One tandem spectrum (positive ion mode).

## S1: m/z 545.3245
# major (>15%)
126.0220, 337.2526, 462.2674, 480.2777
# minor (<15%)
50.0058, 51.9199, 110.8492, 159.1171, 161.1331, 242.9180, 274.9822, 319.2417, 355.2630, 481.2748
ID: Tentative composition C27H49N2O7S+. Retention time: 3.8 min.
Fragment ions: 481.2748 = C25H41N2O5S+ (loss of C2H8O2); 480.2777 = C26H42NO5S+ (loss of CH7NO2); 462.2674 = C26H40NO4S+ (loss of CH9NO3); 355.2630 = C24H35O2+ (loss of C3H14N2O5S); 161.1331 = C12H17+; 159.1171 = C12H15+; 126.0220 = C2H8NO3S+
